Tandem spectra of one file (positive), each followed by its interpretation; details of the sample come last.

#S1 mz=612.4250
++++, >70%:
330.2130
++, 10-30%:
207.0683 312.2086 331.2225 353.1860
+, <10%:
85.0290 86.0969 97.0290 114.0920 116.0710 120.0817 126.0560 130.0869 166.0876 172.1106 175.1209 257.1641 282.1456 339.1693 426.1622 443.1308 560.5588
Low-mass fragments fit 114.0920 C6H12NO+, 86.0969 C5H12N+, 85.0290 C4H5O2+. Formula: undetermined. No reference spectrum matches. Eluted at 34 s.

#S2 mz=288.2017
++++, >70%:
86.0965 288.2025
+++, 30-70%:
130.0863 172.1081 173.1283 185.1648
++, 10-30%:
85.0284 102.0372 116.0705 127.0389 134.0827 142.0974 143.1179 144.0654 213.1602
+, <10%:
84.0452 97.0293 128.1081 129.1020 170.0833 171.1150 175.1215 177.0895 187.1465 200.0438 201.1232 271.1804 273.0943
Low-mass fragments fit 143.1179 C7H15N2O+, 142.0974 C6H12N3O+, 86.0965 C5H12N+, 85.0284 C4H5O2+, 84.0452 C4H6NO+. Formula: undetermined. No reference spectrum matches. Eluted at 35 s.

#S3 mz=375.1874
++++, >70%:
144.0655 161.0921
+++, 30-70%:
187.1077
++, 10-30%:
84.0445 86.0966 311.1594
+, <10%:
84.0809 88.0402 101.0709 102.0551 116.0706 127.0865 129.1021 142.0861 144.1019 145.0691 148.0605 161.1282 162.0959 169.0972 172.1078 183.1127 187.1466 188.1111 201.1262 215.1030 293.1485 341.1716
Likely formula C15H26N4O7 ([M+H]+, ion C15H27N4O7+). This scan alone may not settle the call. (p = 0.87). Eluted at 36 s.
Peak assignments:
m/z 84.0445 C4H6NO+
m/z 84.0809 C5H10N+
m/z 86.0966 C5H12N+
m/z 101.0709 C4H9N2O+
m/z 102.0551 C4H8NO2+
m/z 116.0706 C5H10NO2+
m/z 127.0865 C6H11N2O+
m/z 129.1021 C6H13N2O+
m/z 142.0861 C7H12NO2+
m/z 144.0655 C6H10NO3+
m/z 144.1019 C7H14NO2+
m/z 148.0605 C5H10NO4+
m/z 161.0921 C6H13N2O3+
m/z 161.1282 C7H17N2O2+
m/z 169.0972 C8H13N2O2+
m/z 172.1078 C7H14N3O2+
m/z 183.1127 C9H15N2O2+ (C6H12N2O5 lost)
m/z 187.1077 C8H15N2O3+ (C7H12N2O4 lost)
m/z 215.1030 C9H15N2O4+ (C6H12N2O3 lost)

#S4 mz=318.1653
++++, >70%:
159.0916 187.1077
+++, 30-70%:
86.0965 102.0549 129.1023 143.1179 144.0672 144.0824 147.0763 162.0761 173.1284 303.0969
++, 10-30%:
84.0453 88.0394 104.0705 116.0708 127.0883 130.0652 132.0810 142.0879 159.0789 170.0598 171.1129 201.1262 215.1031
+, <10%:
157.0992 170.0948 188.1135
Best ion formula, uncertain: C13H24N3O6+. The call may need more than this one scan. (p = 0.66). Eluted at 50 s.
Peak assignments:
m/z 84.0453 C4H6NO+
m/z 86.0965 C5H12N+
m/z 88.0394 C3H6NO2+
m/z 102.0549 C4H8NO2+
m/z 104.0705 C4H10NO2+
m/z 116.0708 C5H10NO2+
m/z 129.1023 C6H13N2O+ (C7H11NO5 lost)
m/z 130.0652 C9H8N+ (C4H16N2O6 lost)
m/z 132.0810 C9H10N+ (C4H14N2O6 lost)
m/z 143.1179 C7H15N2O+ (C6H9NO5 lost)
m/z 144.0672 C9H8N2+•
m/z 147.0763 C5H11N2O3+ (C8H13NO3 lost)
m/z 159.0789 C9H9N3+•
m/z 159.0916 C10H11N2+ (C3H13NO6 lost)
m/z 162.0761 C6H12NO4+ (C7H12N2O2 lost)
m/z 170.0598 C11H8NO+ (C2H16N2O5 lost)
m/z 171.1129 C8H15N2O2+ (C5H9NO4 lost)
m/z 173.1284 C8H17N2O2+ (C5H7NO4 lost)
m/z 187.1077 C8H15N2O3+ (C5H9NO3 lost)
m/z 201.1262 C12H15N3+•
m/z 215.1031 C9H15N2O4+ (C4H9NO2 lost)

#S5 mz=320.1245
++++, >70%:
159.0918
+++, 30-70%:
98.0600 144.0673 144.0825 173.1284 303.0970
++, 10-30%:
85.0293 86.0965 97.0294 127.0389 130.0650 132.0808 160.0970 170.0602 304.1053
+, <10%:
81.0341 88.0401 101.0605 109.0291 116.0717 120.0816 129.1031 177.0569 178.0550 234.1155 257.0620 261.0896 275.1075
Tentatively Tryptophyl-Aspartate, NC(Cc1c[nH]c2ccccc12)C(=O)NC(CC(=O)O)C(=O)O or a related isomer (C15H17N3O5, [M+H]+). Class: Carboxylic acids and derivatives. (p = 0.65). Eluted at 54 s.
Peak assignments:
m/z 81.0341 C5H5O+
m/z 85.0293 C4H5O2+
m/z 86.0965 C5H12N+
m/z 88.0401 C3H6NO2+
m/z 97.0294 C5H5O2+
m/z 98.0600 C5H8NO+
m/z 101.0605 C5H9O2+
m/z 120.0816 C8H10N+
m/z 127.0389 C6H7O3+ (C9H11N3O2 lost)
m/z 129.1031 C6H13N2O+ (C9H5NO4 lost)
m/z 130.0650 C9H8N+ (C6H10N2O5 lost)
m/z 132.0808 C9H10N+ (C6H8N2O5 lost)
m/z 144.0673 C9H8N2+•
m/z 159.0918 C10H11N2+ (C5H7NO5 lost)
m/z 170.0602 C11H8NO+ (C4H10N2O4 lost)
m/z 303.0970 C15H15N2O5+ (NH3 lost)
m/z 304.1053 C15H16N2O5+•
Chance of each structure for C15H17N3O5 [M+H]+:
65% Tryptophyl-Aspartate, NC(Cc1c[nH]c2ccccc12)C(=O)NC(CC(=O)O)C(=O)O
35% something else

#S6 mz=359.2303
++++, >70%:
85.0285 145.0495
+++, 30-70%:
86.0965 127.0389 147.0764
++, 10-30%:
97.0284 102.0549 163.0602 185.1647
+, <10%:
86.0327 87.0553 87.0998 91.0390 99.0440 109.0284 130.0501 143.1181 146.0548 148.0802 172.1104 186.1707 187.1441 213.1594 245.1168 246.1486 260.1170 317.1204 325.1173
Low-mass fragments fit 147.0764 C5H11N2O3+, 143.1181 C7H15N2O+, 109.0284 C6H5O2+, 102.0549 C4H8NO2+, 91.0390 C3H7O3+, 87.0553 C3H7N2O+, 86.0965 C5H12N+, 85.0285 C4H5O2+. Formula: undetermined. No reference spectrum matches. Eluted at 58 s.

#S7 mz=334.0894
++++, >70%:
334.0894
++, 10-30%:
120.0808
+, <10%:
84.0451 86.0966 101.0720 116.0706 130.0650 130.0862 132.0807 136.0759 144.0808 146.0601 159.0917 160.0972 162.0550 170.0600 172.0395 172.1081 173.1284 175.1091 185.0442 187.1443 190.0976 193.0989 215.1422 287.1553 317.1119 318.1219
Best ion formula, uncertain: C14H17NNaO7+. This ion alone may not settle the call. (p = 0.64). Eluted at 64 s.
Peak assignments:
m/z 84.0451 C4H6NO+
m/z 86.0966 C5H12N+
m/z 116.0706 C5H10NO2+
m/z 120.0808 C8H10N+
m/z 130.0650 C9H8N+
m/z 130.0862 C6H12NO2+
m/z 132.0807 C9H10N+
m/z 136.0759 C8H10NO+ (C6H7NaO6 lost)
m/z 144.0808 C10H10N+ (C4H7NaO7 lost)
m/z 146.0601 C9H8NO+ (C5H9NaO6 lost)
m/z 162.0550 C9H8NO2+ (C5H9NaO5 lost)
m/z 170.0600 C11H8NO+ (C3H9NaO6 lost)
m/z 172.0395 C10H6NO2+ (C4H11NaO5 lost)
m/z 185.0442 C8H9O5+ (C6H8NNaO2 lost)
m/z 334.0894 C14H17NNaO7+ precursor

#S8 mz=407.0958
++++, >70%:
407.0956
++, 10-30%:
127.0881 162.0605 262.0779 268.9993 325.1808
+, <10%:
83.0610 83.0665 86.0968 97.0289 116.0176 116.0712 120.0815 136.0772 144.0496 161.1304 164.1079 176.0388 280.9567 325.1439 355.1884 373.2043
Low-mass fragments fit 164.1079 C10H14NO+, 120.0815 C8H10N+, 116.0712 C5H10NO2+, 97.0289 C5H5O2+, 86.0968 C5H12N+, 83.0610 C4H7N2+. Formula: undetermined. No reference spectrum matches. Eluted at 72 s.

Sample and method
Species: Zea mays with Bacillus subtilis
Mass spectrometer: Q-Exactive
Preparation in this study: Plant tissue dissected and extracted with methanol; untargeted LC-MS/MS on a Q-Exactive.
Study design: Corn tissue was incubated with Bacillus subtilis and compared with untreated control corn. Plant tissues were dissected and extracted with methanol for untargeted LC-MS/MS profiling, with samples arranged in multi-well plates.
Material: corn plant tissue
Extract: methanol
Treatment: Bacillus subtilis inoculation
Study: Corn-Bacillus Interaction V
